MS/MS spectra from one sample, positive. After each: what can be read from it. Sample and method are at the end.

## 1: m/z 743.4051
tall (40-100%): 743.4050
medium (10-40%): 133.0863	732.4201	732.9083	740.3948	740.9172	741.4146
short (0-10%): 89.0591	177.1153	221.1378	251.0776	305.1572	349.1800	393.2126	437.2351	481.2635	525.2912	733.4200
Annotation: By mass alone: 133.0863 C6H13O3+, 89.0591 C4H9O2+. No formula scored well. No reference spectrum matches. Observed at 3.3 min.

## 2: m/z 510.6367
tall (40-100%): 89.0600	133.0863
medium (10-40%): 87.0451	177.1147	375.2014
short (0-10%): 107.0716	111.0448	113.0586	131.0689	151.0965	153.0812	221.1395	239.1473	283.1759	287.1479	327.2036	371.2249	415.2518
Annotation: By mass alone: 151.0965 C6H15O4+, 133.0863 C6H13O3+, 89.0600 C4H9O2+. No formula scored well. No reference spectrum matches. Observed at 3.4 min.

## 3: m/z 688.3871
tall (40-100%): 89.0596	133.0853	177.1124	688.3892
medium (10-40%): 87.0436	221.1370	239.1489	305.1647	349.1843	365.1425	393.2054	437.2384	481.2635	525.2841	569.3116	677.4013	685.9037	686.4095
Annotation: By mass alone: 89.0596 C4H9O2+, 87.0436 C4H7O2+. No formula scored well. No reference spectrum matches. Observed at 3.3 min.

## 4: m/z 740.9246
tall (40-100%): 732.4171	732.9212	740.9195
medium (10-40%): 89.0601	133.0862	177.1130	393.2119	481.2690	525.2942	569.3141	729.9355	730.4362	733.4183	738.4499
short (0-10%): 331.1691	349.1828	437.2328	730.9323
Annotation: By mass alone: 133.0862 C6H13O3+, 89.0601 C4H9O2+. No formula scored well. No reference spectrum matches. Observed at 3.4 min.

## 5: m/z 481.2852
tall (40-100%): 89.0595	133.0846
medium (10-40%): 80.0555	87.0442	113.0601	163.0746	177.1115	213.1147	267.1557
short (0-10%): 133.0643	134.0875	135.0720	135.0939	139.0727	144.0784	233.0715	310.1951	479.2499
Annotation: By mass alone: 113.0601 C6H9O2+, 89.0595 C4H9O2+, 87.0442 C4H7O2+. No formula scored well. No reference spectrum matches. Observed at 3.4 min.

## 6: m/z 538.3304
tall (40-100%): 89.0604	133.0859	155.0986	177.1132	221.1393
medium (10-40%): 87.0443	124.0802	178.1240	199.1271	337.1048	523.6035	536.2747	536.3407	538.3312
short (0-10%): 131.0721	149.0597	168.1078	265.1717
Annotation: By mass alone: 133.0859 C6H13O3+, 87.0443 C4H7O2+. No formula scored well. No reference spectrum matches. Observed at 3.4 min.

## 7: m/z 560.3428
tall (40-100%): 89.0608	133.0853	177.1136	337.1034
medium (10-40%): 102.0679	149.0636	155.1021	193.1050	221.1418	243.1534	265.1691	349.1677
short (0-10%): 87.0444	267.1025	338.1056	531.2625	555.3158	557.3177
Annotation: Best ion formula, uncertain: C28H50NO10+. A better scan would help confirm this. Observed at 3.4 min.

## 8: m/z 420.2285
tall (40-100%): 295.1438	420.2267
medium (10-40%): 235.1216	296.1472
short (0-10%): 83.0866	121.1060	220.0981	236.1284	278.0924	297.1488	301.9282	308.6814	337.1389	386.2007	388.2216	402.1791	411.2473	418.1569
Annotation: Ion C25H30N3O3+, likely [M+H]+ of C25H29N3O3; structure open. Observed at 3.4 min.
Annotated peaks: 236.1284 C13H18NO3+; 278.0924 C16H12N3O2+; 295.1438 C18H19N2O2+; 420.2267 C25H30N3O3+ precursor

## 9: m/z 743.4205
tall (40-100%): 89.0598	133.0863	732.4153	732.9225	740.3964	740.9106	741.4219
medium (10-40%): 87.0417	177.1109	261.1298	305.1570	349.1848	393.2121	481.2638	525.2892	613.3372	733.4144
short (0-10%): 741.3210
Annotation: By mass alone: 133.0863 C6H13O3+, 89.0598 C4H9O2+. No formula scored well. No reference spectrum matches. Observed at 3.4 min.

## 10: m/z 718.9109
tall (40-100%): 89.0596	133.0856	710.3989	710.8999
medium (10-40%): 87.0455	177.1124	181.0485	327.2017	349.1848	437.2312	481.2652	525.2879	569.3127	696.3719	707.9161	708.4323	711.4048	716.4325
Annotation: By mass alone: 133.0856 C6H13O3+, 89.0596 C4H9O2+. No formula scored well. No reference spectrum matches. Observed at 3.3 min.

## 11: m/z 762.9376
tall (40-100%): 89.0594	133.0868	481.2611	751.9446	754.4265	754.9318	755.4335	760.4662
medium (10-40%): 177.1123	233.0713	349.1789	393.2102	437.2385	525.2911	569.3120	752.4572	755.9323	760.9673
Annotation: By mass alone: 89.0594 C4H9O2+. No formula scored well. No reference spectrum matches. Observed at 3.4 min.

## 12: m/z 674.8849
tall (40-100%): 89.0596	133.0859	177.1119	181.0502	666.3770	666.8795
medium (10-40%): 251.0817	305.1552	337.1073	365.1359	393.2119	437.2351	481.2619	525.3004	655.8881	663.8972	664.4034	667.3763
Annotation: By mass alone: 133.0859 C6H13O3+, 89.0596 C4H9O2+. No formula scored well. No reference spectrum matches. Observed at 3.3 min.

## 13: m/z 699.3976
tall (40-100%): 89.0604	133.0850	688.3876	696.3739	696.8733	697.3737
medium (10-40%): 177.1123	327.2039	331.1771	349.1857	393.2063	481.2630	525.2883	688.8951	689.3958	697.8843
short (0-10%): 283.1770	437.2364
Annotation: No formula scored well. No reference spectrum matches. Observed at 3.3 min.

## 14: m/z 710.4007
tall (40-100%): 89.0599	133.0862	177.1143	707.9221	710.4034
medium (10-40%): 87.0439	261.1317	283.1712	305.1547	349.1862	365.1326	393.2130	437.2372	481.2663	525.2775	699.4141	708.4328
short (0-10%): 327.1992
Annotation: By mass alone: 133.0862 C6H13O3+, 89.0599 C4H9O2+, 87.0439 C4H7O2+. No formula scored well. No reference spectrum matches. Observed at 3.3 min.

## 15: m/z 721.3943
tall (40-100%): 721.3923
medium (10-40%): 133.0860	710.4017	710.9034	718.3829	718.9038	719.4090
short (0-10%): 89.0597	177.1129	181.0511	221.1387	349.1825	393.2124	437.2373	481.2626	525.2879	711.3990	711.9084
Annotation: By mass alone: 133.0860 C6H13O3+, 89.0597 C4H9O2+. No formula scored well. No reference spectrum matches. Observed at 3.3 min.

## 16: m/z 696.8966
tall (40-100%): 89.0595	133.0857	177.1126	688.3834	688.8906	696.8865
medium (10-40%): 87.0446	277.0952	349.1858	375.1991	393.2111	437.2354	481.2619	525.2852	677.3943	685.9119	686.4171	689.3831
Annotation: By mass alone: 133.0857 C6H13O3+, 89.0595 C4H9O2+, 87.0446 C4H7O2+. No formula scored well. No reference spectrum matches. Observed at 3.3 min.

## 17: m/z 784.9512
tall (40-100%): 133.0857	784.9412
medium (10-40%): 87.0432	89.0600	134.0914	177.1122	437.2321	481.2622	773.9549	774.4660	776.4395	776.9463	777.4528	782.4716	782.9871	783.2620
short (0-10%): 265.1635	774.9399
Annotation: By mass alone: 133.0857 C6H13O3+, 89.0600 C4H9O2+. No formula scored well. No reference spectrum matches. Observed at 3.4 min.

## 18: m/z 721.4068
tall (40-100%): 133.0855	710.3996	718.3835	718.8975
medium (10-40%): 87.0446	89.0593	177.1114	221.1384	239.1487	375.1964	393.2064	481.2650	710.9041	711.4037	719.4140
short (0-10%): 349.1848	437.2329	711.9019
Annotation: By mass alone: 133.0855 C6H13O3+, 89.0593 C4H9O2+, 87.0446 C4H7O2+. No formula scored well. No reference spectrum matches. Observed at 3.3 min.

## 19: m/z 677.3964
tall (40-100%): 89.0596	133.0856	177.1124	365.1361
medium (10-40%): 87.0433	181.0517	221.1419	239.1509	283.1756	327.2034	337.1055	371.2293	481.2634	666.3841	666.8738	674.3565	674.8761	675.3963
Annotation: Best ion formula, uncertain: C32H53N8O8+. The call may need more than this one scan. Observed at 3.3 min.
Annotated peaks: 87.0433 C4H7O2+; 221.1419 C13H19NO2+•; 239.1509 C11H19N4O2+; 365.1361 C18H17N6O3+; 481.2634 C21H35N7O6+•

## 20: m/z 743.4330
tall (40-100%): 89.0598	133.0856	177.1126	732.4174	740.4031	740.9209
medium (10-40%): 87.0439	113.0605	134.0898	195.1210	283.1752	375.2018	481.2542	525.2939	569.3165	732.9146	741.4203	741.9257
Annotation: By mass alone: 133.0856 C6H13O3+, 89.0598 C4H9O2+, 87.0439 C4H7O2+. No formula scored well. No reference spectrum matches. Observed at 3.4 min.

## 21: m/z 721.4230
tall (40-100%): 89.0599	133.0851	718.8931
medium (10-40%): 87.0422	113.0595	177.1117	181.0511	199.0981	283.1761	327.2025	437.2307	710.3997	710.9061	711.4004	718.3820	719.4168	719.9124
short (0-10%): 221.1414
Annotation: By mass alone: 113.0595 C6H9O2+, 89.0599 C4H9O2+. No formula scored well. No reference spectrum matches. Observed at 3.4 min.

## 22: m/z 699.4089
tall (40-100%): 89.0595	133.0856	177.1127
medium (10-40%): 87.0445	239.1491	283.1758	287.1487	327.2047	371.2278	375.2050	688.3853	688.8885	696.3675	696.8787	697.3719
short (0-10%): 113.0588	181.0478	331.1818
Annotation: Best ion formula, uncertain: C40H59O10+. The call may need more than this one scan. Observed at 3.3 min.
Annotated peaks: 87.0445 C4H7O2+; 113.0588 C6H9O2+; 239.1491 C10H23O6+; 283.1758 C12H27O7+; 287.1487 C14H23O6+; 371.2278 C16H35O9+

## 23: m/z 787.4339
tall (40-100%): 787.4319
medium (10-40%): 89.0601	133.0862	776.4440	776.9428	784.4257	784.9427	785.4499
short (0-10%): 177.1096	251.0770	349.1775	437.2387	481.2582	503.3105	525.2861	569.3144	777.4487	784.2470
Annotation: By mass alone: 133.0862 C6H13O3+, 89.0601 C4H9O2+. No formula scored well. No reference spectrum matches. Observed at 3.4 min.

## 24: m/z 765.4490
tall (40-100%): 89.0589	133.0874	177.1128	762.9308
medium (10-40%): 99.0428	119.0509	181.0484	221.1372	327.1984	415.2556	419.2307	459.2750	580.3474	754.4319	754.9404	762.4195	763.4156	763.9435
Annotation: No formula scored well. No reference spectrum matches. Observed at 3.4 min.

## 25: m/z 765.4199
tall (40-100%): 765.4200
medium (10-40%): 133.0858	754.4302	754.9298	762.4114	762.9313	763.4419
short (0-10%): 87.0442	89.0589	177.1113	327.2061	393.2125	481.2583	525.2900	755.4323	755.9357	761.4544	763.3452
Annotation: By mass alone: 133.0858 C6H13O3+, 87.0442 C4H7O2+. No formula scored well. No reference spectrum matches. Observed at 3.4 min.

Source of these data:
Sample origin: Homo sapiens
MS platform: maXis
This injection: material: feces
Title: Danone fermentation study
